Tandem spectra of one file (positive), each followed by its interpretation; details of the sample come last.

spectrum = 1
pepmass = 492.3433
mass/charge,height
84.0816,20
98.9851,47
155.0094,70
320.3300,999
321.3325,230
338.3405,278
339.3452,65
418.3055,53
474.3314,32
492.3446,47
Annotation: Likely the lipid LPE O-20:2 (C25H50NO6P, [M+H]+). Confidence 0.88. tR 7.7 min.
Peak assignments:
  155.0094 C3H8O5P+
  320.3300 C22H42N+
  338.3405 C22H44NO+
  418.3055 C22H45NO4P+
  492.3446 C25H51NO6P+ precursor

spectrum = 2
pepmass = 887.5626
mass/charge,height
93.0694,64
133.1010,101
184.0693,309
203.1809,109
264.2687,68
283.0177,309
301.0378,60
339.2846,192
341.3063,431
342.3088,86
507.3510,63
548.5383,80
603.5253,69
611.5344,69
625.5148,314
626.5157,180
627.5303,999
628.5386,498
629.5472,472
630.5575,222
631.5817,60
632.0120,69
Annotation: Tentative composition C47H84O13P+. tR 7.5 min.

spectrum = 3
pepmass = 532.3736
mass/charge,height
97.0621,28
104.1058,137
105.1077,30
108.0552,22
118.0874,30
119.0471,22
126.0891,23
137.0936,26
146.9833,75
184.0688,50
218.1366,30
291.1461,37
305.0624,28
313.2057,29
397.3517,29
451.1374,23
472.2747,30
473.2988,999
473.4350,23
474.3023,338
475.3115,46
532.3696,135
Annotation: A weak lead: LPC O-18:0, C26H56NO6P, [M+Na]+. This scan alone may not settle the call. Confidence 0.54. tR 7.6 min.
Peak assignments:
  104.1058 C5H14NO+
  146.9833 C4H4O4P+
  473.2988 C23H47NaO6P+
  532.3696 C26H56NNaO6P+ precursor

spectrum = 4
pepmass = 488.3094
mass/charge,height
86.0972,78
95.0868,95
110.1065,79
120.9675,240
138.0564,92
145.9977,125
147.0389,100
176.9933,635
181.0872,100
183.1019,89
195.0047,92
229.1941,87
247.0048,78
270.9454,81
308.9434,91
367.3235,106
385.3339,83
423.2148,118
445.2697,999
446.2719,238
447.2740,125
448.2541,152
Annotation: The ion is C23H48NNaO6P+. tR 7.6 min.

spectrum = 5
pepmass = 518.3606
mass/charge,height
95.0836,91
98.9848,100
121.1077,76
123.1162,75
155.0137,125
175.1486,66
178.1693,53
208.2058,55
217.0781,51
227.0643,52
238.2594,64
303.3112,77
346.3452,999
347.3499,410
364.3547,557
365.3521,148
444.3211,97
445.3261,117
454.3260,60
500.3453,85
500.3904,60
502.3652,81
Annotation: The ion is C27H53NO6P+. This scan alone may not settle the call. tR 7.9 min.

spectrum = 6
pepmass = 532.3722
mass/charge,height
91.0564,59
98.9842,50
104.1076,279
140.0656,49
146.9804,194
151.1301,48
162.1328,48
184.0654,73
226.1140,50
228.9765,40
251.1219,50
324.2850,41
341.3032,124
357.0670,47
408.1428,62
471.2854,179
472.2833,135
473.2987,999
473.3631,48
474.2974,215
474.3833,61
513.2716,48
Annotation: A weak lead: LPC O-18:0, C26H56NO6P, [M+Na]+. Confidence 0.58. tR 7.6 min.
Peak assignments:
  104.1076 C5H14NO+
  146.9804 C2H5NaO4P+
  341.3032 C21H41O3+
  473.2987 C23H47NaO6P+

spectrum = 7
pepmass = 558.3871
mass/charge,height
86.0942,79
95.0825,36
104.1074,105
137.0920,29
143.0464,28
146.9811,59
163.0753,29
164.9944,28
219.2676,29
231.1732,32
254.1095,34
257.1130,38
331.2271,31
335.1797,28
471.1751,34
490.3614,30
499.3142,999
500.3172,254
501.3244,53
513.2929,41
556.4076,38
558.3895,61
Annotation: Ion C28H58NNaO6P+, likely [M+Na]+ of C28H58NO6P; structure open. Likely class: Glycerophospholipids. Confidence 0.87. tR 7.7 min.
Peak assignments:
  104.1074 C5H14NO+
  146.9811 C2H5NaO4P+
  499.3142 C25H49NaO6P+
  558.3895 C28H58NNaO6P+ precursor

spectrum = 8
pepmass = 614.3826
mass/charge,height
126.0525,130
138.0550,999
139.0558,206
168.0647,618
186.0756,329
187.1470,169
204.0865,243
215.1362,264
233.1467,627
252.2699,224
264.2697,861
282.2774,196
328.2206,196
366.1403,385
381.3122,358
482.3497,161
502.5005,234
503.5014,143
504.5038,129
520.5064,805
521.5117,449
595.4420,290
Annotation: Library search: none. No confident formula. Fragments with one fitting formula: 168.0647 C8H10NO3+, 138.0550 C7H8NO2+. tR 7.5 min.

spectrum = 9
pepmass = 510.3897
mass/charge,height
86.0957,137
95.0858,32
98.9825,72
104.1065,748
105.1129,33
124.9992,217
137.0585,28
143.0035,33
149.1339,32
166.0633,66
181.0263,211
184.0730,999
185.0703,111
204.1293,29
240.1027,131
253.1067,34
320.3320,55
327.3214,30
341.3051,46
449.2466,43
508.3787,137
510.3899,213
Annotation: Likely the lipid LPC O-18:0 (C26H56NO6P, [M+H]+). Confidence 0.73. tR 7.7 min.
Peak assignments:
  86.0957 C5H12N+
  104.1065 C5H14NO+
  124.9992 C2H6O4P+
  166.0633 C5H13NO3P+
  181.0263 C5H10O5P+
  341.3051 C21H41O3+
  510.3899 C26H57NO6P+ precursor

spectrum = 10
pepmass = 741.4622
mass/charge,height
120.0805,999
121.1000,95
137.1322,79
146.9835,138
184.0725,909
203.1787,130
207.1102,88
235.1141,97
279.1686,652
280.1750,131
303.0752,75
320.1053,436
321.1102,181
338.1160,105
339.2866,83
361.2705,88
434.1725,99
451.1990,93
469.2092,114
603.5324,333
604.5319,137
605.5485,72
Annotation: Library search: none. No confident formula. Fragments with one fitting formula: 137.1322 C10H17+, 120.0805 C8H10N+. Often a marker: 120.0805 (phenylalanine immonium); isomers are possible. tR 7.5 min.

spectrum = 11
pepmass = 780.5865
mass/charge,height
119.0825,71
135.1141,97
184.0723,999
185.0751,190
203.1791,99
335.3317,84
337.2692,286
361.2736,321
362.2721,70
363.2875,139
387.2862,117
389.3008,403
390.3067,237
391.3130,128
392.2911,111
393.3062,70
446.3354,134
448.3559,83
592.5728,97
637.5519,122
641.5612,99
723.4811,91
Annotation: Tentative composition C45H83NO7P+. Likely class: Glycerophospholipids. Confidence 0.75. tR 7.8 min.
Peak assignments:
  203.1791 C15H23+
  361.2736 C23H37O3+
  363.2875 C23H39O3+
  392.2911 C20H43NO4P+
  641.5612 C39H78O4P+

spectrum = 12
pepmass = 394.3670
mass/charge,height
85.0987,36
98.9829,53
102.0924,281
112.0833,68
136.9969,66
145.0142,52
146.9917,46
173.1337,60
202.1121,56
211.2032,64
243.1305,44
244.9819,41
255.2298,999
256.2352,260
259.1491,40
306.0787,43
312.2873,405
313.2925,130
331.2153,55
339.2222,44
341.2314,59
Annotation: Tentative composition C25H48NO2+. This scan alone may not settle the call. tR 7.8 min.

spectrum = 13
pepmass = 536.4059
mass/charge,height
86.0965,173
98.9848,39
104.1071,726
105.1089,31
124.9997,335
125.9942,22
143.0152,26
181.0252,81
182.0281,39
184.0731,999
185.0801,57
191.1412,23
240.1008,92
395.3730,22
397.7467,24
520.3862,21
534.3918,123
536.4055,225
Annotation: A weak lead: LPC O-20:1, C28H58NO6P, [M+H]+. Confidence 0.54. tR 7.8 min.
Peak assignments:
  86.0965 C5H12N+
  104.1071 C5H14NO+
  124.9997 C2H6O4P+
  181.0252 C5H10O5P+
  536.4055 C28H59NO6P+ precursor

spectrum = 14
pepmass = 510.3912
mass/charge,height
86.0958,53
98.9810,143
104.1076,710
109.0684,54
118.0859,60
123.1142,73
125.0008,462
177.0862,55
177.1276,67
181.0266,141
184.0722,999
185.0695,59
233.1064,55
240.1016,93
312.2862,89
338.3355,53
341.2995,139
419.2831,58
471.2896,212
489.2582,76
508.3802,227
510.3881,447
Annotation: A weak lead: LPC O-18:0, C26H56NO6P, [M+H]+. Confidence 0.58. tR 7.7 min.
Peak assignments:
  86.0958 C5H12N+
  104.1076 C5H14NO+
  118.0859 C5H12NO2+
  177.1276 C12H17O+
  510.3881 C26H57NO6P+ precursor

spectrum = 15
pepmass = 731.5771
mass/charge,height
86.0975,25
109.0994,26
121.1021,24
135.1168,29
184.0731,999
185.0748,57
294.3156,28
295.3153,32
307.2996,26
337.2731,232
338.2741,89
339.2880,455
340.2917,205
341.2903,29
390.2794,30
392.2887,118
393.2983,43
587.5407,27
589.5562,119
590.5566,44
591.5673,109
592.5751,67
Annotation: The ion is C41H81NO7P+. What was isolated is the M+1 isotope of that ion. Confidence 0.94. tR 7.8 min.

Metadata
Organism: Homo sapiens
Instrument: maXis
Study design: Longitudinal sputum samples from six adults with cystic fibrosis were collected over about a year through stable periods, exacerbations and antibiotic treatment. The study examines how the microbiome and metabolome change over time and across disease states.
Clinical group: cystic fibrosis
Method: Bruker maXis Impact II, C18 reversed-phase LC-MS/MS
Material: sputum
Extract: ethyl acetate and methanol
Title: Longitudinal CF Sputum Samples
Tags: Cystic Fibrosis
